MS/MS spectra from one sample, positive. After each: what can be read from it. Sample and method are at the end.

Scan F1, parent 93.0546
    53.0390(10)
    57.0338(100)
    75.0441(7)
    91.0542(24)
[M+H]+ of C3H8O3; best candidate, uncertain: Glycerol, OCC(O)CO. Confidence 0.57. Elutes at 0.6 min.
Assigned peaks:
57.0338 = C3H5O+
75.0441 = C3H7O2+
Possible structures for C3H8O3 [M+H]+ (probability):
Glycerol, OCC(O)CO: 57%
none of these: 43%

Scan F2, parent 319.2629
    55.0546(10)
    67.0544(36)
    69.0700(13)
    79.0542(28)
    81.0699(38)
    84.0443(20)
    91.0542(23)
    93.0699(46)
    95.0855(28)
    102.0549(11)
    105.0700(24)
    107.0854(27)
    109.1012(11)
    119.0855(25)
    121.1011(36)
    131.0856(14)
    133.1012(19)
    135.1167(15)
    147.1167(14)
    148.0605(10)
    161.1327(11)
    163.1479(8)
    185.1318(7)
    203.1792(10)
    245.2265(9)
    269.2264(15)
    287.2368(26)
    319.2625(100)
Precursor loses CH4O to 287.2368. Small ions: 163.1479 C12H19+, 161.1327 C12H17+, 147.1167 C11H15+, 135.1167 C10H15+, 133.1012 C10H13+, 131.0856 C10H11+, 121.1011 C9H13+, 119.0855 C9H11+, 109.1012 C8H13+, 107.0854 C8H11+, 105.0700 C8H9+, 102.0549 C4H8NO2+, 95.0855 C7H11+, 93.0699 C7H9+, 91.0542 C7H7+, 84.0443 C4H6NO+, 81.0699 C6H9+, 79.0542 C6H7+, 69.0700 C5H9+, 67.0544 C5H7+, 55.0546 C4H7+. Elutes at 0.6 min.

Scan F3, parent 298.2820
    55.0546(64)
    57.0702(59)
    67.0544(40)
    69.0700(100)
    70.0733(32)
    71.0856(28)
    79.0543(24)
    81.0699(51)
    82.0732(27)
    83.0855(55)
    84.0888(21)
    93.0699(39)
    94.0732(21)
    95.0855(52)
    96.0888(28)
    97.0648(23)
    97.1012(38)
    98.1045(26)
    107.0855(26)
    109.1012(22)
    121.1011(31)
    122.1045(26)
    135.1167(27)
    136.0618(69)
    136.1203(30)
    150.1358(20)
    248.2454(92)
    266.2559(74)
Tentative composition C19H37O2+. What was isolated is the M+1 isotope of that ion. Confidence 0.87. Elutes at 0.6 min.

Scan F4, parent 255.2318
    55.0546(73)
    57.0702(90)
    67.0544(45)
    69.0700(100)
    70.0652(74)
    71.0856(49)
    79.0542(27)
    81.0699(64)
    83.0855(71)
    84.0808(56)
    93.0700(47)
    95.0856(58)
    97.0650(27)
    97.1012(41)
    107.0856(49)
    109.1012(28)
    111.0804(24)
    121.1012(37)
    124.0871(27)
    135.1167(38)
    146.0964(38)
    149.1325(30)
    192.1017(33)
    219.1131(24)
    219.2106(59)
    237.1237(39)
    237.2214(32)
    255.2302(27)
Precursor loses H2O to 237.2214, 2 H2O to 219.2106. Small ions: 111.0804 C7H11O+, 109.1012 C8H13+, 97.1012 C7H13+, 97.0650 C6H9O+, 95.0856 C7H11+, 83.0855 C6H11+, 81.0699 C6H9+, 71.0856 C5H11+, 69.0700 C5H9+, 67.0544 C5H7+, 57.0702 C4H9+, 55.0546 C4H7+. Elutes at 0.6 min.

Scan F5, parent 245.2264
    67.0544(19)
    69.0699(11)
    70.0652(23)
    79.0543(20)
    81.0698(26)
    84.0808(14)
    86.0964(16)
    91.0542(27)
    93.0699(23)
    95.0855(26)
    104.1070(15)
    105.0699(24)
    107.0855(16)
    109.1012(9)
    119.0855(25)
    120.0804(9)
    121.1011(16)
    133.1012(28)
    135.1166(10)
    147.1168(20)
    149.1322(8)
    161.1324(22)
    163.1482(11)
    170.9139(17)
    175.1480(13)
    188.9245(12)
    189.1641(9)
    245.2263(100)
Precursor loses C4H8 to 189.1641. Small ions: 163.1482 C12H19+, 161.1324 C12H17+, 149.1322 C11H17+, 147.1168 C11H15+, 135.1166 C10H15+, 133.1012 C10H13+, 121.1011 C9H13+, 119.0855 C9H11+, 109.1012 C8H13+, 107.0855 C8H11+, 105.0699 C8H9+, 95.0855 C7H11+, 93.0699 C7H9+, 91.0542 C7H7+, 81.0698 C6H9+, 79.0543 C6H7+, 69.0699 C5H9+, 67.0544 C5H7+. Elutes at 0.6 min.

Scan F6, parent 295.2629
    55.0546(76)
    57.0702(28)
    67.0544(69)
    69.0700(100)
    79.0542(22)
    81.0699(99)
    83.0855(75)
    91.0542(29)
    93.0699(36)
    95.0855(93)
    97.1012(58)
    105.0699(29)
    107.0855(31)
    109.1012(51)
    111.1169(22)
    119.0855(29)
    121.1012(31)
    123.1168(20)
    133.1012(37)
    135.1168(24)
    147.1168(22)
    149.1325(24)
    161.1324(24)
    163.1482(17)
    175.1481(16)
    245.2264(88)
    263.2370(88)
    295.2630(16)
A weak lead: FA 18:1;O methyl ester, C19H36O3, [M+H-H2O]+. Confidence 0.66. Elutes at 0.6 min.
Assigned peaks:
55.0546 = C4H7+
57.0702 = C4H9+
67.0544 = C5H7+
69.0700 = C5H9+
79.0542 = C6H7+
81.0699 = C6H9+
83.0855 = C6H11+
91.0542 = C7H7+
93.0699 = C7H9+
95.0855 = C7H11+
97.1012 = C7H13+
105.0699 = C8H9+
107.0855 = C8H11+
109.1012 = C8H13+
111.1169 = C8H15+
119.0855 = C9H11+
121.1012 = C9H13+
123.1168 = C9H15+
133.1012 = C10H13+
135.1168 = C10H15+
147.1168 = C11H15+
149.1325 = C11H17+
161.1324 = C12H17+
163.1482 = C12H19+
245.2264 = C18H29+
263.2370 = C18H31O+
295.2630 = C19H35O2+ precursor

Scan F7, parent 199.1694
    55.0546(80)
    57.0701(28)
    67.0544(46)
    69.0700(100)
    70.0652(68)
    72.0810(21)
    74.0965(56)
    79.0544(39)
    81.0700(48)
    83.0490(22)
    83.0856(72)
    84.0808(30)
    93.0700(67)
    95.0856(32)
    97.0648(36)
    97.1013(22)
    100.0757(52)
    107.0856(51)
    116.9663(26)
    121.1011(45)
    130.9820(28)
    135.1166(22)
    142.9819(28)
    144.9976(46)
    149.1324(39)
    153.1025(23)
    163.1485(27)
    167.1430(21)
Precursor loses CH4O to 167.1430, 2 H2O to 163.1485. Small ions: 167.1430 C11H19O+, 97.1013 C7H13+, 97.0648 C6H9O+, 95.0856 C7H11+, 83.0856 C6H11+, 83.0490 C5H7O+, 81.0700 C6H9+, 69.0700 C5H9+, 67.0544 C5H7+, 57.0701 C4H9+, 55.0546 C4H7+. Elutes at 0.6 min.

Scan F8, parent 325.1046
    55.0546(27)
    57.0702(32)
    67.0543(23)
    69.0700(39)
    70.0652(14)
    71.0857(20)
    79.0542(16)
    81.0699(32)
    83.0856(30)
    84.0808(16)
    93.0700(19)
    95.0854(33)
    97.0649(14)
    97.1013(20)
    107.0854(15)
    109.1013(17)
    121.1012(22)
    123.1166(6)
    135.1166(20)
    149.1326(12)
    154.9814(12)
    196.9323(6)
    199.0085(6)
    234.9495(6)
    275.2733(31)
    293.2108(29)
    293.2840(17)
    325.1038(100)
Small ions: 135.1166 C10H15+, 123.1166 C9H15+, 121.1012 C9H13+, 109.1013 C8H13+, 107.0854 C8H11+, 97.1013 C7H13+, 97.0649 C6H9O+, 95.0854 C7H11+, 93.0700 C7H9+, 84.0808 C5H10N+, 83.0856 C6H11+, 81.0699 C6H9+, 79.0542 C6H7+, 71.0857 C5H11+, 70.0652 C4H8N+, 69.0700 C5H9+, 67.0543 C5H7+, 57.0702 C4H9+, 55.0546 C4H7+. Elutes at 0.7 min.

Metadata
Species: Mus musculus
MS platform: Q Exactive
Method: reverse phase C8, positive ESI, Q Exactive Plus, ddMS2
Health: Chagas disease
Treatment: Trypanosoma cruzi infection
Material: large intestine tissue
Time: 89 days post infection
Setting: 2.5 cm from anus
Data set: Mice GIMap Large-Intestine Positive
